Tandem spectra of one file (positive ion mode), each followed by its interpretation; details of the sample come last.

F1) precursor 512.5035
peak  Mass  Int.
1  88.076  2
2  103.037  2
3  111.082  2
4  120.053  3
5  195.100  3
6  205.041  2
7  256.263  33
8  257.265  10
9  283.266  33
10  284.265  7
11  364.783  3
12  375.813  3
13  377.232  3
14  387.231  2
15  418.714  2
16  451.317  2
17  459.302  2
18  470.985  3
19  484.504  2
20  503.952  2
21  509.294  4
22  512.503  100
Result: Tentative composition C32H66NO3+. RT = 11.7 min

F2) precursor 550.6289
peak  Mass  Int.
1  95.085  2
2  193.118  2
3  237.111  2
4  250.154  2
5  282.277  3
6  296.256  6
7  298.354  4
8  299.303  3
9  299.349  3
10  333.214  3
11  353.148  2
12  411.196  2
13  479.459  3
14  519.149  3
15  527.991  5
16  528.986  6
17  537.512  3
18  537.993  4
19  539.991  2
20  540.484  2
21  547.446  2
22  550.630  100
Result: Tentative composition C38H80N+. RT = 11.7 min

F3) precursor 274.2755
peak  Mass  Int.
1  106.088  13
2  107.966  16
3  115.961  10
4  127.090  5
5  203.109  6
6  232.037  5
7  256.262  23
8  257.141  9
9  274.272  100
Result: Tentative composition C16H36NO2+. This scan alone may not settle the call. RT = 11.5 min

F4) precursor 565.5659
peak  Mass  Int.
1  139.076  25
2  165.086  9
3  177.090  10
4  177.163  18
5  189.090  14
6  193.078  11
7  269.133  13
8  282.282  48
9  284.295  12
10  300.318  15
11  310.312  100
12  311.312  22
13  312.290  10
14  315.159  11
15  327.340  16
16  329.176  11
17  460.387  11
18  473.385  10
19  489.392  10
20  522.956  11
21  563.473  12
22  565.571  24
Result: Tentative composition C36H73N2O2+. RT = 11.6 min

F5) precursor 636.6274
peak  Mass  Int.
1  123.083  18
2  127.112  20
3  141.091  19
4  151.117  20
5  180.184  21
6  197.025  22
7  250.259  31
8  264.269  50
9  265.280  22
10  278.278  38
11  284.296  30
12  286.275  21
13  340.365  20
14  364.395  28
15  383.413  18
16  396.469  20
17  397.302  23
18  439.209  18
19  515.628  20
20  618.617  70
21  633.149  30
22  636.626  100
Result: Tentative composition C41H82NO3+. RT = 11.7 min

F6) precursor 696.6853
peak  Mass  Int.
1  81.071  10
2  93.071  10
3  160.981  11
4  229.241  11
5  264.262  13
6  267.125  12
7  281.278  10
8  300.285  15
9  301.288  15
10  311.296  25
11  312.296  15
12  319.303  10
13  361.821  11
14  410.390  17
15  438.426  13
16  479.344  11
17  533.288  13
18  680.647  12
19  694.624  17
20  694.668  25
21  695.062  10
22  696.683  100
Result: Tentative composition C44H90NO4+. This scan alone may not settle the call. RT = 11.5 min

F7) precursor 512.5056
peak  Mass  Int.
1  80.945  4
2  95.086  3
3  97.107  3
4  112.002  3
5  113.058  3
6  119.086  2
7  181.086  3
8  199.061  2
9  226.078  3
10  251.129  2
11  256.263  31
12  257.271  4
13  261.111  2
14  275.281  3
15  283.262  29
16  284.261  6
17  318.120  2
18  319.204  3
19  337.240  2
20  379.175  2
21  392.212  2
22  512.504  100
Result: Tentative composition C32H66NO3+. This scan alone may not settle the call. RT = 11.7 min.
Peaks: 95.086: C7H11+ | 119.086: C9H11+ | 256.263: C16H34NO+ | 283.262: C18H35O2+ | 512.504: C32H66NO3+ precursor

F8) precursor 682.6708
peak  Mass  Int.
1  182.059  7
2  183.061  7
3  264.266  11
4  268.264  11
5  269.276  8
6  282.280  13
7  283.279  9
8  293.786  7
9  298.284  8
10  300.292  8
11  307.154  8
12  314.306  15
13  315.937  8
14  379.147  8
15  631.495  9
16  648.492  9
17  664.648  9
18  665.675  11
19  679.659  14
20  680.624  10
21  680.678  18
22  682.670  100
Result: Tentative composition C43H88NO4+. RT = 11.5 min

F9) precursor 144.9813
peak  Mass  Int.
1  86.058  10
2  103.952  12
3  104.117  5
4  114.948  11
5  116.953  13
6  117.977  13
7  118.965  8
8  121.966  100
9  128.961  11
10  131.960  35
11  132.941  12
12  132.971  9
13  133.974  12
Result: Likely inorganic or metal-containing ion. RT = 11.4 min

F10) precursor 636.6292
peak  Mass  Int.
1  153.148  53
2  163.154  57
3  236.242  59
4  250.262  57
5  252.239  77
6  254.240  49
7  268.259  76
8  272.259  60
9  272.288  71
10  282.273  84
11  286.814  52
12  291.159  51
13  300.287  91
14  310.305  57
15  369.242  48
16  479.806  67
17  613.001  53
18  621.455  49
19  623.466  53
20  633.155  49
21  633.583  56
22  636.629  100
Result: Tentative composition C41H82NO3+. Much of the strong signal is not assigned to this ion. RT = 11.7 min

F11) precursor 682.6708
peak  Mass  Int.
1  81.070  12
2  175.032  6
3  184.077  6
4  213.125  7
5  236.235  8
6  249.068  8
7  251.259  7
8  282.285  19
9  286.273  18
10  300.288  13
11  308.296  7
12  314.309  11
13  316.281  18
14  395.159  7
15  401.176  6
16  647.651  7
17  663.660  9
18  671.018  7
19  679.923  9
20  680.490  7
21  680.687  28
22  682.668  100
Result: Small ions: 81.070 C6H9+. RT = 11.5 min

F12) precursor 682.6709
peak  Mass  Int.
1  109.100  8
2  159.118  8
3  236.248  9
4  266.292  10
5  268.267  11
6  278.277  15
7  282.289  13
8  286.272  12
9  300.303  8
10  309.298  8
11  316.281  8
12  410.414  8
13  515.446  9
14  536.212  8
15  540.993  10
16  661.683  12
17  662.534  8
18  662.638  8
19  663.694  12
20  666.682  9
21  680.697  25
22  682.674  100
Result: Tentative composition C43H88NO4+. RT = 11.4 min

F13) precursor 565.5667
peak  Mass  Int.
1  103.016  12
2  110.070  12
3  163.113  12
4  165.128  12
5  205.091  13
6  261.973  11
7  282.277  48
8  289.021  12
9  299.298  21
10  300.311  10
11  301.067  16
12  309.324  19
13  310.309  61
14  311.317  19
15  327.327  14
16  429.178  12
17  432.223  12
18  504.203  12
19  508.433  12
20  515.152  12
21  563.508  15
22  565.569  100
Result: Tentative composition C36H73N2O2+. RT = 11.7 min

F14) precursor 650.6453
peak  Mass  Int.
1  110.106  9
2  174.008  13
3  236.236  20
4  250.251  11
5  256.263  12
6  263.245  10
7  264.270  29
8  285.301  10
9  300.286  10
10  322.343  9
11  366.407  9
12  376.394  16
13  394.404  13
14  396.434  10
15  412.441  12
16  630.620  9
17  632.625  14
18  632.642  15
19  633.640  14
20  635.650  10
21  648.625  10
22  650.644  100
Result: Likely the lipid Cer 42:1;O2 (C42H83NO3, [M+H]+). RT = 11.5 min

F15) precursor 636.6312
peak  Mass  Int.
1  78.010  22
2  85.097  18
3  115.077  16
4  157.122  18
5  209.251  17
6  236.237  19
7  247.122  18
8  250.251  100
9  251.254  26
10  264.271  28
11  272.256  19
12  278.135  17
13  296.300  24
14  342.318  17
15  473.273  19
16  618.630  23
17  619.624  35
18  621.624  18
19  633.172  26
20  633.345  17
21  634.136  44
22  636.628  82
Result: Tentative composition C41H82NO3+. This scan alone may not settle the call. RT = 11.7 min

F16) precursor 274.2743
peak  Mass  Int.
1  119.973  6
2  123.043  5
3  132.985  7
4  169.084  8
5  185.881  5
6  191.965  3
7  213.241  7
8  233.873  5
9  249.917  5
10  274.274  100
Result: Tentative composition C16H36NO2+. RT = 11.4 min

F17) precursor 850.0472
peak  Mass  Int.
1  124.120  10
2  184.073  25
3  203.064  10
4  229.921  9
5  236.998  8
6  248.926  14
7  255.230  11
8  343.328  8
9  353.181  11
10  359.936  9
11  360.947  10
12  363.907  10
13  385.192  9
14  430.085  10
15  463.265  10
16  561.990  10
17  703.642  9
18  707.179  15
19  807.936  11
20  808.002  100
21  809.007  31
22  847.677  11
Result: Precursor loses C3H6 to 808.002. RT = 11.8 min

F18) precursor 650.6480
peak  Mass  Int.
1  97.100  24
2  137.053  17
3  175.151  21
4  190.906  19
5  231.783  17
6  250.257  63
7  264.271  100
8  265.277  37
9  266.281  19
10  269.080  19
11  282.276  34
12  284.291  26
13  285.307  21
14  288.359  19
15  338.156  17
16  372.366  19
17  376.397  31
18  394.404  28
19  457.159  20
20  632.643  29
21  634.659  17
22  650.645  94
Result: Tentative composition C42H84NO3+. This scan alone may not settle the call. Much of the strong signal is not assigned to this ion. RT = 11.5 min

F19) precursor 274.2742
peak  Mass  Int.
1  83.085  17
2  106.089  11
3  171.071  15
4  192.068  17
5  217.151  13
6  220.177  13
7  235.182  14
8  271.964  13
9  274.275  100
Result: Ion formula C16H36NO2+; adduct and structure open. RT = 11.4 min

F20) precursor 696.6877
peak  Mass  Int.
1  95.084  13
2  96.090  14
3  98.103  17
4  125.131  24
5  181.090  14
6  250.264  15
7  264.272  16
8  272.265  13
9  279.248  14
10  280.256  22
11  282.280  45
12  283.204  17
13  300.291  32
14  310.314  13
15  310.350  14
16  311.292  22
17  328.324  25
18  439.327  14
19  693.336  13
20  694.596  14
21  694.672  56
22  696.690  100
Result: Tentative composition C44H90NO4+. RT = 11.5 min

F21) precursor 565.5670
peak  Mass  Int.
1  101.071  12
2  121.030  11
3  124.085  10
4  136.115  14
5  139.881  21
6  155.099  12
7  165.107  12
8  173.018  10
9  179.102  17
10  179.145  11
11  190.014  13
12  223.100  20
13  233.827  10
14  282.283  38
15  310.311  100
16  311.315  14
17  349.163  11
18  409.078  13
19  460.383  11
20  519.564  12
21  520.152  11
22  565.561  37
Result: Tentative composition C36H73N2O2+. RT = 11.7 min

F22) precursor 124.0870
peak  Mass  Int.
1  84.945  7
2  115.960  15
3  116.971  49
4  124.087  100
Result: Likely inorganic or metal-containing ion. RT = 11.6 min

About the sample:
Species: Citrus sinensis
Acquired on: maXis 4G
Preparation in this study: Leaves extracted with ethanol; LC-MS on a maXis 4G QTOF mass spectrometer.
Method: maXis 4G LC-MS
Material: leaf
Extract: ethanol
Title: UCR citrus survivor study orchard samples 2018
